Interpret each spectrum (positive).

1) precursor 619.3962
- strong [over 50%]: 619.3970 [C37H56NaO6+ precursor]
- medium [15 to 50%]: 413.2663 [C26H37O4+]
- weak [up to 15%]: 229.1202 [C15H17O2+], 337.1691, 355.2632, 356.2629, 357.2685, 414.2677, 415.2719, 431.2770 [C26H39O5+], 432.2775, 616.4066, 616.4529, 616.5134, 617.4738, 617.5336
-> Best ion formula, uncertain: C37H56NaO6+. Another ion of the same compound would help confirm this. Retention 7.2 min.

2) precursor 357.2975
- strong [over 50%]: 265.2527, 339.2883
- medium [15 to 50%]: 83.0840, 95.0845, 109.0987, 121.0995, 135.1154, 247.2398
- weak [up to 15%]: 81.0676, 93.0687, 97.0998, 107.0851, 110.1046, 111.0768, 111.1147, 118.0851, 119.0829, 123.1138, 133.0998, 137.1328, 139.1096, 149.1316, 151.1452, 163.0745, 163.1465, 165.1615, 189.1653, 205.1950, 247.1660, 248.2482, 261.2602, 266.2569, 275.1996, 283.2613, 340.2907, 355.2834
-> Small ions: 149.1316 C11H17+, 118.0851 C5H12NO2+, 107.0851 C8H11+, 95.0845 C7H11+. Retention 7.2 min.

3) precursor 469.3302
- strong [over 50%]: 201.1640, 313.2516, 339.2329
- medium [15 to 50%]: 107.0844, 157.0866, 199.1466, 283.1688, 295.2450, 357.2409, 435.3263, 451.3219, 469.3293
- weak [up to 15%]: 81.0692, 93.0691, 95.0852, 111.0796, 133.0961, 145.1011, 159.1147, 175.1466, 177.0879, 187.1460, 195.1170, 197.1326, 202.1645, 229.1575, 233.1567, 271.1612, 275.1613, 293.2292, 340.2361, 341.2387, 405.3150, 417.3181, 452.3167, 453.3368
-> Composition C30H45O4+; not identified further. Retention 5.7 min.

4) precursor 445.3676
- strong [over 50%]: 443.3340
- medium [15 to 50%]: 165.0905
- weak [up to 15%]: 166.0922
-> Likely formula C29H48O3 ([M+H]+, ion C29H49O3+). Much of the strong signal is not assigned to this ion. Retention 6.6 min.

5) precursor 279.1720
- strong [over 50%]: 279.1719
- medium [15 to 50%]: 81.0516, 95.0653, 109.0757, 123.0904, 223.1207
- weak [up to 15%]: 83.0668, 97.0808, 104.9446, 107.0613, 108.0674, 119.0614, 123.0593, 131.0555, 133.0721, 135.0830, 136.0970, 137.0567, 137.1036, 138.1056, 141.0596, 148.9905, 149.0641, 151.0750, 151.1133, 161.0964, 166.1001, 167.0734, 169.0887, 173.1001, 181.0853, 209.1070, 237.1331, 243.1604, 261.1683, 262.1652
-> No confident match or formula. Retention 6.8 min.

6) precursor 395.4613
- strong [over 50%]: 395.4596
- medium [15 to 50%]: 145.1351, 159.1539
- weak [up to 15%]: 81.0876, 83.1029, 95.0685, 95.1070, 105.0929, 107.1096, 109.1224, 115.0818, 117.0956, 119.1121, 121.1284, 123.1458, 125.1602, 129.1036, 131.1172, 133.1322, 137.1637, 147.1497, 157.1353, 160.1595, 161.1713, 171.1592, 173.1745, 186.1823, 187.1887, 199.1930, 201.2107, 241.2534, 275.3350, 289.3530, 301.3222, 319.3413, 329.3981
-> Small ions: 173.1745 C8H21N4+, 171.1592 C8H19N4+, 133.1322 C6H17N2O+, 131.1172 C6H15N2O+. Retention 7.1 min.

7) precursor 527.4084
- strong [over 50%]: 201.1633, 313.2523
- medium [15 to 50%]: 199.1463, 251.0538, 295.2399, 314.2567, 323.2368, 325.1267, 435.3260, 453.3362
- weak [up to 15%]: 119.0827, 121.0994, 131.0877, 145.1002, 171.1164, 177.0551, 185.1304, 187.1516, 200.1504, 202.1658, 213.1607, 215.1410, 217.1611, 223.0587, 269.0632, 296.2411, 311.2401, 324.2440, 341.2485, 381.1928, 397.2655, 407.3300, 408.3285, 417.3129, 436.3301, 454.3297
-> Best ion formula, uncertain: C34H55O4+. Retention 7.5 min.

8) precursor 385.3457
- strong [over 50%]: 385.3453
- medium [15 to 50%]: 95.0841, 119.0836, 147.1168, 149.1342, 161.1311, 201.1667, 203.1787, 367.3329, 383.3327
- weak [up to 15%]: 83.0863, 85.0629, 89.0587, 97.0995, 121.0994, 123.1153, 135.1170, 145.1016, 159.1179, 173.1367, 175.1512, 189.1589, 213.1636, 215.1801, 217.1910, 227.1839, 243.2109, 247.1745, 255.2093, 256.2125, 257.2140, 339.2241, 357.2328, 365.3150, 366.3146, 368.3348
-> Composition C27H45O+; not identified further. Retention 6.4 min.

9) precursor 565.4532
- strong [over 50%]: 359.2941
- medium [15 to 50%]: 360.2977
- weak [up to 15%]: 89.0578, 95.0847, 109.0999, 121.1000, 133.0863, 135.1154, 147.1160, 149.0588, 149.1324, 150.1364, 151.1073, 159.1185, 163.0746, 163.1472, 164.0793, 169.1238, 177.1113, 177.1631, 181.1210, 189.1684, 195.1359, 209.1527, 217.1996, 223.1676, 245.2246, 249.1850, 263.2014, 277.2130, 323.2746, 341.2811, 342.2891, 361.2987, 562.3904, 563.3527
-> Small ions: 163.1472 C12H19+, 121.1000 C9H13+. Retention 6.1 min.

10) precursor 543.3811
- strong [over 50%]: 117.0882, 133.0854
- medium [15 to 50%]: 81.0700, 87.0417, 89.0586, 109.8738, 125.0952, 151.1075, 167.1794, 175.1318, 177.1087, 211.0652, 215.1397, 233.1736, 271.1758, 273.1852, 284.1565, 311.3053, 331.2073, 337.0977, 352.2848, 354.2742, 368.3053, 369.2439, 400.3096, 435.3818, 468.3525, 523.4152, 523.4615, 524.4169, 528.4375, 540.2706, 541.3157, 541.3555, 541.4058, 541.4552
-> Small ions: 151.1075 C5H15N2O3+, 133.0854 C6H13O3+, 125.0952 C8H13O+, 89.0586 C4H9O2+, 81.0700 C6H9+. Commonly read as 133.0854 (polyethylene glycol unit), 89.0586 (polyethylene glycol unit), though other structures fit. Retention 7.0 min.

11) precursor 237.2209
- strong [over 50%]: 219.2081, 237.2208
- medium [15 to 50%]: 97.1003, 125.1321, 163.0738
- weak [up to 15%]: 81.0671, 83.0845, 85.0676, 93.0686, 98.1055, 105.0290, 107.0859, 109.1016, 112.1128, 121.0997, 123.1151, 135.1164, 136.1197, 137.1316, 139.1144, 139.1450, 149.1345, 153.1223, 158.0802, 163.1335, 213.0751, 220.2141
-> Likely formula C16H28O ([M+H]+, ion C16H29O+). Retention 7.0 min.

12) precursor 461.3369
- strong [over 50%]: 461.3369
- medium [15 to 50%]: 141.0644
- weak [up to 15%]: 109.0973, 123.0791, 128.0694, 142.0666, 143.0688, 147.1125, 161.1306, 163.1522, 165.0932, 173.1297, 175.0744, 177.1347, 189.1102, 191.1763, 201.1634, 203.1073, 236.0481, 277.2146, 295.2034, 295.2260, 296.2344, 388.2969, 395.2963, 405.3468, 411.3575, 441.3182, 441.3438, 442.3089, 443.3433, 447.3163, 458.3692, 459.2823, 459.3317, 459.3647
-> Best ion formula, uncertain: C30H46NaO2+. Another ion of the same compound would help confirm this. Retention 5.7 min.

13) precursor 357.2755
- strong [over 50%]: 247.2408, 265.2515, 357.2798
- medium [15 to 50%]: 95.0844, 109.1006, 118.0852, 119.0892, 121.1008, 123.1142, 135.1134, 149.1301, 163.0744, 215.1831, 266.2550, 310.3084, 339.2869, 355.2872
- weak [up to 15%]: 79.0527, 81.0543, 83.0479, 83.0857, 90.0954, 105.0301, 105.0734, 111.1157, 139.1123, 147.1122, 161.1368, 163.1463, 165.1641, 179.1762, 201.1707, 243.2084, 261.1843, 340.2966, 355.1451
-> Formula candidates: C19H37N2O4+, score 0.08. Small ions: 147.1122 C6H15N2O2+, 121.1008 C9H13+, 118.0852 C5H12NO2+, 111.1157 C8H15+, 109.1006 C8H13+, 83.0857 C6H11+. Retention 7.3 min.

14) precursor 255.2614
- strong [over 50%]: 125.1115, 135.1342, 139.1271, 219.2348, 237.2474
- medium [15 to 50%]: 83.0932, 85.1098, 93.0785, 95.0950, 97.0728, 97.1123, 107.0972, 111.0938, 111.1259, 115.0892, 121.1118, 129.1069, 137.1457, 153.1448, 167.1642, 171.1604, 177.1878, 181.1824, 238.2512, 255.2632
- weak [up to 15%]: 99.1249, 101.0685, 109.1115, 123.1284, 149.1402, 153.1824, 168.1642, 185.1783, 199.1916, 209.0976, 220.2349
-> Unknown. Retention 7.0 min.

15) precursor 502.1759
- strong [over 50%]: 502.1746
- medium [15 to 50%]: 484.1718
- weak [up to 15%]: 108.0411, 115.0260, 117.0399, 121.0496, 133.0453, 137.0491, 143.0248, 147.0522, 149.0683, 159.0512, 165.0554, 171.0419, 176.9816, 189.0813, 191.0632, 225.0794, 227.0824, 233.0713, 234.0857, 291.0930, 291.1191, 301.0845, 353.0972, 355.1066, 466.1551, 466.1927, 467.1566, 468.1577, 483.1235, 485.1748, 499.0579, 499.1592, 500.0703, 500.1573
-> Best ion formula, uncertain: C31H24N3O4+. Retention 6.8 min.

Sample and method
Organism or sample type: Homo sapiens
Instrument: maXis
Study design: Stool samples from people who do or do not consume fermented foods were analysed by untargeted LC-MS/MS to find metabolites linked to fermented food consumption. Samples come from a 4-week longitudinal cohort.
Material: feces
Data set: Danone fermentation study
Keywords: fecal, fermentation, fermented foods
Repository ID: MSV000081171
